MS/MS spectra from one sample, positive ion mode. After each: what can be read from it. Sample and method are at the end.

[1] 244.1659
70.0653 56 C4H8N+
84.0445 22 C4H6NO+
84.0808 9 C5H10N+
129.0661 4 C5H9N2O2+
130.0500 28 C5H8NO3+
130.0864 8 C6H12NO2+
147.1129 21 C6H15N2O2+ loss of C5H7NO
181.0611 7
181.1338 12 C10H17N2O+ loss of CH5NO2
198.0873 8
199.1448 4 C10H19N2O2+ loss of CH3NO
227.0665 11
244.1658 100 precursor
ID: C11H22N3O3+; most likely C11H21N3O3 as [M+H]+. No structure assigned. (p = 0.82). Elutes at 9.2 min. CE 30.
Possible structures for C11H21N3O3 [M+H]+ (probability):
  prolyllysine, NCCCCC(NC(=O)C1CCCN1)C(=O)O, p=0.35
  N6-Prolyl-Lysine, NC(CCCCNC(=O)C1CCCN1)C(=O)O, p=0.11
  other, p=0.54

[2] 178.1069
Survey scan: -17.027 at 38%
70.0653 28 C4H8N+
71.0685 6
113.0710 24
114.0373 7
114.0747 5
115.0759 15 C6H11O2+ loss of CH5NO2
115.0866 6
116.0595 5
117.0921 3
118.0752 4
160.0804 4
161.0811 100 C7H13O4+ loss of NH3
178.1074 4 precursor
ID: C7H16NO4+; most likely C7H15NO4 as [M+H]+. No structure assigned. (p = 0.78). Elutes at 8.7 min. CE 30.

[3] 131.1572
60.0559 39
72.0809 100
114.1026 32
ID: No confident match or formula. The spectrum may be mixed. Elutes at 8.9 min. CE 30.

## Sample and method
Source: Arabidopsis thaliana
Mass spectrometer: Thermo Q Exactive HF hybrid Orbitrap
Material: plant tissue
Method: HILIC amide, positive mode
Data set: Arabidopsis Nit1 knockout metabolomics
Accession: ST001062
